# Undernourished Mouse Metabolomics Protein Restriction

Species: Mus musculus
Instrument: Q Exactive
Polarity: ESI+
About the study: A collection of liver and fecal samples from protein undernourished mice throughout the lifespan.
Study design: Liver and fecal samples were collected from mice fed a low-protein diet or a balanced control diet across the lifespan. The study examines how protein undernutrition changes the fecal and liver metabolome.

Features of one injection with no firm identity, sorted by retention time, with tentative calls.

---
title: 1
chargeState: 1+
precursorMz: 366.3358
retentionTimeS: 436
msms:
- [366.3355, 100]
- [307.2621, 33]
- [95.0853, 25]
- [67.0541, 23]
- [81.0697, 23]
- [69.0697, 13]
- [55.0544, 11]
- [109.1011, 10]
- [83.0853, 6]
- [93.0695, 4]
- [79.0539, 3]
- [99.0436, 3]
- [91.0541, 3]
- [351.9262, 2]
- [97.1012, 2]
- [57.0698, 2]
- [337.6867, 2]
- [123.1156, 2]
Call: A weak lead: FA 18:2 ester of choline, C23H44NO2, [M]+.
Peak assignments: 366.3355 = C23H44NO2+ precursor; 307.2621 = C20H35O2+ (loss of C3H9N); 123.1156 = C9H15+; 109.1011 = C8H13+; 99.0436 = C5H7O2+; 97.1012 = C7H13+; 95.0853 = C7H11+; 93.0695 = C7H9+; 91.0541 = C7H7+; 83.0853 = C6H11+; 81.0697 = C6H9+; 79.0539 = C6H7+; 69.0697 = C5H9+; 67.0541 = C5H7+; 57.0698 = C4H9+; 55.0544 = C4H7+

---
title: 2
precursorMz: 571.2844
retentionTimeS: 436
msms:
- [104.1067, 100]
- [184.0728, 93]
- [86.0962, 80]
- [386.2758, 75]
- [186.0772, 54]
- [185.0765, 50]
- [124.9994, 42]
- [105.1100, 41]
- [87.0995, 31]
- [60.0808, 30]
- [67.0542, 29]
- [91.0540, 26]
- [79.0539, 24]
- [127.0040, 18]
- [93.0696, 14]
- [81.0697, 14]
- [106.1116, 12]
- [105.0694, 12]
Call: A weak lead: LPS 22:6, C28H44NO9P, [M+H]+. What was isolated is the M+1 isotope of that ion.

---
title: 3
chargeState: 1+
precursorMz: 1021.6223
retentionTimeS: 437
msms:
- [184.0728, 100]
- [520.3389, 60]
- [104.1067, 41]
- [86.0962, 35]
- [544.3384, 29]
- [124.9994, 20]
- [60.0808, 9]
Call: Small ions: 104.1067 C5H14NO+, 86.0962 C5H12N+, 60.0808 C3H10N+. Possible markers: 104.1067 (choline). No confident formula. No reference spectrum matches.

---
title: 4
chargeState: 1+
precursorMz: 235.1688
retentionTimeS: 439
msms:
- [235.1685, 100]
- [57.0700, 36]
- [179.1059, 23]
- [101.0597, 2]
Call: [M+H]+ of C15H22O2; probably 3,5-Ditert-butyl-4-hydroxybenzaldehyde, CC(C)(C)c1cc(C=O)cc(C(C)(C)C)c1O or a near isomer.
Peak assignments: 235.1685 = C15H23O2+ precursor; 179.1059 = C11H15O2+ (loss of C4H8); 101.0597 = C5H9O2+; 57.0700 = C4H9+
Candidates for C15H22O2 [M+H]+, with the chance of each: 3,5-Ditert-butyl-4-hydroxybenzaldehyde, CC(C)(C)c1cc(C=O)cc(C(C)(C)C)c1O, p=0.44; 3,5-Di-tert-butylsalicylaldehyde, CC(C)(C)c1cc(C=O)c(O)c(C(C)(C)C)c1, p=0.11; 2-methylpropyl 4-tert-butylbenzoate, CC(C)COC(=O)c1ccc(C(C)(C)C)cc1, p=0.06; not listed, p=0.39

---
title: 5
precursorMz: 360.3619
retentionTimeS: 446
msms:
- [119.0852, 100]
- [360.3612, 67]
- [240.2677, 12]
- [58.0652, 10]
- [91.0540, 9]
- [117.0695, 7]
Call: Tentatively (4-ethylphenyl)methyl-dimethyl-tetradecylazanium, CCCCCCCCCCCCCC[N+](C)(C)Cc1ccc(CC)cc1 or a related isomer (C25H46N, [M]+). Class: Benzene and substituted derivatives.
Peak assignments: 360.3612 = C25H46N+ precursor; 240.2677 = C16H34N+; 119.0852 = C9H11+; 117.0695 = C9H9+; 91.0540 = C7H7+; 58.0652 = C3H8N+
Candidates for C25H46N [M]+, with the chance of each: (4-ethylphenyl)methyl-dimethyl-tetradecylazanium, CCCCCCCCCCCCCC[N+](C)(C)Cc1ccc(CC)cc1, p=0.62; not listed, p=0.38

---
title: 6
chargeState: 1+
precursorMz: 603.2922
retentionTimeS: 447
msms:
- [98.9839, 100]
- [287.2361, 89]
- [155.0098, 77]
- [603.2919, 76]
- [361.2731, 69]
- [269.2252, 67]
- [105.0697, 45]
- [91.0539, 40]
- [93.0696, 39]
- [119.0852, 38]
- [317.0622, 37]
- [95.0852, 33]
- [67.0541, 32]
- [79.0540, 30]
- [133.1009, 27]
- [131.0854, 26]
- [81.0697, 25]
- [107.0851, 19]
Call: Tentative composition C29H48O11P+.
Peak assignments: 603.2919 = C29H48O11P+ precursor; 361.2731 = C23H37O3+; 317.0622 = C9H18O10P+; 287.2361 = C20H31O+; 269.2252 = C20H29+; 155.0098 = C3H8O5P+; 133.1009 = C10H13+; 131.0854 = C10H11+; 119.0852 = C9H11+; 107.0851 = C8H11+; 105.0697 = C8H9+; 98.9839 = H4O4P+; 95.0852 = C7H11+; 93.0696 = C7H9+; 91.0539 = C7H7+; 81.0697 = C6H9+; 79.0540 = C6H7+; 67.0541 = C5H7+

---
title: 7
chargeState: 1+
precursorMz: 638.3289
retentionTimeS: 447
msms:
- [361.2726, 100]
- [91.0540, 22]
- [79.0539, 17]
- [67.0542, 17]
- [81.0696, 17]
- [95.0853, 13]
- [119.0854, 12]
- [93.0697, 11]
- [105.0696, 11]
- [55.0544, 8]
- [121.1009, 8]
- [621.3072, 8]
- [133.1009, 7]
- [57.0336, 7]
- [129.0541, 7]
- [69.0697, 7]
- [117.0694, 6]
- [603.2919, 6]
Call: A weak lead: LPI 20:4, C29H49O12P, [M+NH4]+.
Peak assignments: 603.2919 = C29H48O11P+ (loss of H2O + NH3); 361.2726 = C23H37O3+; 133.1009 = C10H13+; 129.0541 = C6H9O3+; 121.1009 = C9H13+; 119.0854 = C9H11+; 117.0694 = C9H9+; 105.0696 = C8H9+; 95.0853 = C7H11+; 93.0697 = C7H9+; 91.0540 = C7H7+; 81.0696 = C6H9+; 79.0539 = C6H7+; 69.0697 = C5H9+; 67.0542 = C5H7+; 57.0336 = C3H5O+; 55.0544 = C4H7+

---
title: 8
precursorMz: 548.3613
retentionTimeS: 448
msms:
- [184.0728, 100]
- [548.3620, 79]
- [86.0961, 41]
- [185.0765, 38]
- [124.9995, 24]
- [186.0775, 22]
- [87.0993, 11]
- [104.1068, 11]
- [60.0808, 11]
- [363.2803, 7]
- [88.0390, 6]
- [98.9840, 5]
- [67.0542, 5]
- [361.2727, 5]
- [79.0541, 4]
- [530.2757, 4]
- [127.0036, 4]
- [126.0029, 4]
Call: Tentative composition C28H53NO7P+. What was isolated is the M+2 isotope of that ion.

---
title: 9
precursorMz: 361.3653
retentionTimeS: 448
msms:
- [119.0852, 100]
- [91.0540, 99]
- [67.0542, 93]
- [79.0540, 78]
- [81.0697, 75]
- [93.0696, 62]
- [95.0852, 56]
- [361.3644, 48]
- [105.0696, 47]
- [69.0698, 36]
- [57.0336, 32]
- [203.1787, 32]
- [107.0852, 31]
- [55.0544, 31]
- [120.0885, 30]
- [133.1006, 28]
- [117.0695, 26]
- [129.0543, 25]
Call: Small ions: 133.1006 C10H13+, 129.0543 C6H9O3+, 119.0852 C9H11+, 117.0695 C9H9+, 107.0852 C8H11+, 105.0696 C8H9+, 95.0852 C7H11+, 93.0696 C7H9+, 91.0540 C7H7+, 81.0697 C6H9+, 79.0540 C6H7+, 69.0698 C5H9+, 67.0542 C5H7+, 57.0336 C3H5O+, 55.0544 C4H7+. Possible markers: 91.0540 (benzyl or tropylium). No confident formula. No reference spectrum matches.

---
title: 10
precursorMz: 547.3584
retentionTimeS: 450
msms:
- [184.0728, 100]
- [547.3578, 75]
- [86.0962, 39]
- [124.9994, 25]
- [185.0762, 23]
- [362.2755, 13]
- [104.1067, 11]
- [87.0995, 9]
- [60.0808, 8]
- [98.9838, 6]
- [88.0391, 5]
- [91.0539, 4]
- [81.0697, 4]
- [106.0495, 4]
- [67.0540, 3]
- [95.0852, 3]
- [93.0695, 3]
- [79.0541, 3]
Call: Likely the lipid LPC 20:3 (C28H52NO7P, [M+H]+). What was isolated is the M+1 isotope of that ion.

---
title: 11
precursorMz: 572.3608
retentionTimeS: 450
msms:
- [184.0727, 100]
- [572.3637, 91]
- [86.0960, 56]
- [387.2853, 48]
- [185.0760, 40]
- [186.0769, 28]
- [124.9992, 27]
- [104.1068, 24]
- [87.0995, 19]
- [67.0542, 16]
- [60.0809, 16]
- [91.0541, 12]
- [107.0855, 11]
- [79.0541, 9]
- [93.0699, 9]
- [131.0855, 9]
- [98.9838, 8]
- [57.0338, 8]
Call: Small ions: 131.0855 C10H11+, 107.0855 C8H11+, 104.1068 C5H14NO+, 93.0699 C7H9+, 91.0541 C7H7+, 86.0960 C5H12N+, 79.0541 C6H7+, 67.0542 C5H7+, 60.0809 C3H10N+, 57.0338 C3H5O+. Possible markers: 104.1068 (choline). No confident formula. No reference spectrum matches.

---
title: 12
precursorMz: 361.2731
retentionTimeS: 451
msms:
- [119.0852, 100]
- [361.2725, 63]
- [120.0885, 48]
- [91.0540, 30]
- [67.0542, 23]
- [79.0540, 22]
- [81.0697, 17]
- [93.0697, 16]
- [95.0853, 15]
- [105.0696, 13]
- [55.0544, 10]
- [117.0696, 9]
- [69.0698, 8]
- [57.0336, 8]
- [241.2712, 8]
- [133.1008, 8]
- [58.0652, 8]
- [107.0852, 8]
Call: C23H37O3+; most likely C23H36O3 as [M+H]+. No structure assigned.
Peak assignments: 361.2725 = C23H37O3+ precursor; 133.1008 = C10H13+; 119.0852 = C9H11+; 117.0696 = C9H9+; 107.0852 = C8H11+; 105.0696 = C8H9+; 95.0853 = C7H11+; 93.0697 = C7H9+; 91.0540 = C7H7+; 81.0697 = C6H9+; 79.0540 = C6H7+; 69.0698 = C5H9+; 67.0542 = C5H7+; 57.0336 = C3H5O+; 55.0544 = C4H7+

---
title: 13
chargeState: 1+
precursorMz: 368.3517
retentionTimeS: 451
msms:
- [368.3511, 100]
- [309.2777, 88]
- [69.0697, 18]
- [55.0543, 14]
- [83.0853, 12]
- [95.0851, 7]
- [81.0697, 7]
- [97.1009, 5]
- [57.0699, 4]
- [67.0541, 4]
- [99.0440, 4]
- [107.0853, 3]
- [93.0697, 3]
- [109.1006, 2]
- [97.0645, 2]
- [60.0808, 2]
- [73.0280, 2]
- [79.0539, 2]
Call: A weak lead: FA 18:1 ester of choline, C23H46NO2, [M]+.
Peak assignments: 368.3511 = C23H46NO2+ precursor; 309.2777 = C20H37O2+ (loss of C3H9N); 99.0440 = C5H7O2+; 97.1009 = C7H13+; 95.0851 = C7H11+; 83.0853 = C6H11+; 81.0697 = C6H9+; 69.0697 = C5H9+; 67.0541 = C5H7+; 57.0699 = C4H9+; 55.0543 = C4H7+

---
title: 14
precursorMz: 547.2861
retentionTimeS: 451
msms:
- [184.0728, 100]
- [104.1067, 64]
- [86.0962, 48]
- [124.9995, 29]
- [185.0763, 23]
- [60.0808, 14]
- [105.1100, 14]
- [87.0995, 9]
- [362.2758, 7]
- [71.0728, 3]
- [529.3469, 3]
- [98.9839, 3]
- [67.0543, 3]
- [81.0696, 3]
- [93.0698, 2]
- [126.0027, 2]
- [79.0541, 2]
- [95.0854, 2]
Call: Small ions: 104.1067 C5H14NO+, 86.0962 C5H12N+, 60.0808 C3H10N+. Possible markers: 104.1067 (choline). No confident formula. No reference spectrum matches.

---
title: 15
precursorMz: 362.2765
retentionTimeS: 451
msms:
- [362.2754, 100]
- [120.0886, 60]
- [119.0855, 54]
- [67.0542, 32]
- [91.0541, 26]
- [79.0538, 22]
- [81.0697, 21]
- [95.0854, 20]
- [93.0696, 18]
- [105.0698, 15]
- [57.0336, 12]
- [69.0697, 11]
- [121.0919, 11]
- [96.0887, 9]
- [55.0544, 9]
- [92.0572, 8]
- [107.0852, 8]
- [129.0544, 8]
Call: C23H37O3+; most likely C23H36O3 as [M+H]+. No structure assigned. What was isolated is the M+1 isotope of that ion.

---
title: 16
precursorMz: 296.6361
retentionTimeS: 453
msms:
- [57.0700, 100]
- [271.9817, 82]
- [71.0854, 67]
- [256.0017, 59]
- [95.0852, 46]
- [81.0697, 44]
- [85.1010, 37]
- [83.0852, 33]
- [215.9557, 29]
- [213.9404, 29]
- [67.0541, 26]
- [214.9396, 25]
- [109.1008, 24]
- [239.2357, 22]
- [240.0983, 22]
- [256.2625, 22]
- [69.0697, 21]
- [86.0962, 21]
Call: Small ions: 95.0852 C7H11+, 86.0962 C5H12N+, 85.1010 C6H13+, 83.0852 C6H11+, 81.0697 C6H9+, 71.0854 C5H11+, 69.0697 C5H9+, 67.0541 C5H7+, 57.0700 C4H9+. No confident formula. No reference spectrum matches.

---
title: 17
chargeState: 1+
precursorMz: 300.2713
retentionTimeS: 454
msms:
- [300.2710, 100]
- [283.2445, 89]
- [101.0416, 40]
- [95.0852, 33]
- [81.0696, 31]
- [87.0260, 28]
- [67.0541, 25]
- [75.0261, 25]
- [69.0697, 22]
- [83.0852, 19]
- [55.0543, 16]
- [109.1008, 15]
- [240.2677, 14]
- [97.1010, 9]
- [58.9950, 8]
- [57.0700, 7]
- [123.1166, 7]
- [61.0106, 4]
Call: C18H38NS+; most likely C18H37NS as [M+H]+. No structure assigned.
Peak assignments: 300.2710 = C18H38NS+ precursor; 283.2445 = C18H35S+ (loss of NH3); 240.2677 = C16H34N+ (loss of C2H4S); 123.1166 = C9H15+; 109.1008 = C8H13+; 101.0416 = C5H9S+; 97.1010 = C7H13+; 95.0852 = C7H11+; 87.0260 = C4H7S+; 83.0852 = C6H11+; 81.0696 = C6H9+; 75.0261 = C3H7S+; 69.0697 = C5H9+; 67.0541 = C5H7+; 61.0106 = C2H5S+; 58.9950 = C2H3S+; 57.0700 = C4H9+; 55.0543 = C4H7+

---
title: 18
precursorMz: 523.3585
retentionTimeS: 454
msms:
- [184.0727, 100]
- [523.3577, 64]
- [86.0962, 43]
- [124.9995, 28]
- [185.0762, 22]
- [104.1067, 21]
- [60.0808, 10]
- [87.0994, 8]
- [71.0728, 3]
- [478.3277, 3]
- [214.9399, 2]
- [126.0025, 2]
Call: Composition C26H53NO7P+; not identified further. What was isolated is the M+1 isotope of that ion.

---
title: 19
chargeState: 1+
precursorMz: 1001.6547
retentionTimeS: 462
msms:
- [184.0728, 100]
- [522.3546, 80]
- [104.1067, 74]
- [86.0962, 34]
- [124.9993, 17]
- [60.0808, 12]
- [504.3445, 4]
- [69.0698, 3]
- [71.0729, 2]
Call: Small ions: 104.1067 C5H14NO+, 86.0962 C5H12N+, 60.0808 C3H10N+. Possible markers: 104.1067 (choline). No confident formula. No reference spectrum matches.

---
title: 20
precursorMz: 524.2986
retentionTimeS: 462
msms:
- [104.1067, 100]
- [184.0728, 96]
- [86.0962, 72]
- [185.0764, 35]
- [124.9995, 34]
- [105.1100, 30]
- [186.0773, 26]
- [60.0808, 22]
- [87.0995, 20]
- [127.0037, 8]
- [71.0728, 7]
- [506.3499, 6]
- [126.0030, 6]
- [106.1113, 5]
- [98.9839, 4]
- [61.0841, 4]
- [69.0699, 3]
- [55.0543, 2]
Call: A weak lead: PC 16:1;O, C24H46NO9P, [M+H]+.
Peak assignments: 184.0728 = C5H15NO4P+; 124.9995 = C2H6O4P+; 104.1067 = C5H14NO+; 86.0962 = C5H12N+; 60.0808 = C3H10N+

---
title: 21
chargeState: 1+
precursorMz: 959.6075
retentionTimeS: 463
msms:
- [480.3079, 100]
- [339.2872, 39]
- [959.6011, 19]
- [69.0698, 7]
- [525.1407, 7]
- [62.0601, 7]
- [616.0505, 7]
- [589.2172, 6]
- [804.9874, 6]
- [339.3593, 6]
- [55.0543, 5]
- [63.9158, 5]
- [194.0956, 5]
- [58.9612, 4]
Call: Composition C46H93N2O14P2+; not identified further. This scan alone may not settle the call.
Peak assignments: 959.6011 = C46H93N2O14P2+ precursor; 589.2172 = C23H43O13P2+; 339.2872 = C21H39O3+; 194.0956 = C14H12N+; 69.0698 = C5H9+; 62.0601 = C2H8NO+; 55.0543 = C4H7+

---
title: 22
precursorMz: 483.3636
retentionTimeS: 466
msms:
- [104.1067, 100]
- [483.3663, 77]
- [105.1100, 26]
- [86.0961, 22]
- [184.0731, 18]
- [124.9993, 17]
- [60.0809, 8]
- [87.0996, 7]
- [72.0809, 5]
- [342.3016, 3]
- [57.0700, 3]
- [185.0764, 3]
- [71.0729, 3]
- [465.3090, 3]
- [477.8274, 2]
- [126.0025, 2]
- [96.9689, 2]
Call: Likely the lipid LPC O-16:0 (C24H52NO6P, [M+H]+). What was isolated is the M+1 isotope of that ion.

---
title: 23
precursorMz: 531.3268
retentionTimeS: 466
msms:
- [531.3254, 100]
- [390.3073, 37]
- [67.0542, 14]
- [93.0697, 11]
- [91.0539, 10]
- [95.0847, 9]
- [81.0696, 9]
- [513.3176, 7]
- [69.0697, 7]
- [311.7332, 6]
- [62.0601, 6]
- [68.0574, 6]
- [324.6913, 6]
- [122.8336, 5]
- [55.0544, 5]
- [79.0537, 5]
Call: Composition C27H49NO7P+; not identified further. What was isolated is the M+1 isotope of that ion.

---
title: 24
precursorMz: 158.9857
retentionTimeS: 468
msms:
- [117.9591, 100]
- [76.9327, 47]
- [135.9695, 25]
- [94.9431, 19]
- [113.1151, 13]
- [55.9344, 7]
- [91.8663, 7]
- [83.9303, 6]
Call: Reads as inorganic or metal-containing ion.

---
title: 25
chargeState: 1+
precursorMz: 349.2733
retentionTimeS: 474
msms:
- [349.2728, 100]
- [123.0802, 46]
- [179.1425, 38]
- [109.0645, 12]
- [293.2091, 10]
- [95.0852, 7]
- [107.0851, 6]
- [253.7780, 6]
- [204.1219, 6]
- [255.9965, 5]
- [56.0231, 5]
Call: C22H37O3+; most likely C22H36O3 as [M+H]+. No structure assigned.
Peak assignments: 349.2728 = C22H37O3+ precursor; 293.2091 = C18H29O3+ (loss of C4H8); 179.1425 = C12H19O+; 123.0802 = C8H11O+; 109.0645 = C7H9O+; 107.0851 = C8H11+; 95.0852 = C7H11+
Candidates for C22H36O3 [M+H]+, with the chance of each: 12,15-Epoxy-13,14-dimethyleicosa-10,12,14-trienoic acid, CCCCCc1oc(C=CCCCCCCCCC(=O)O)c(C)c1C, p=0.34; not listed, p=0.66
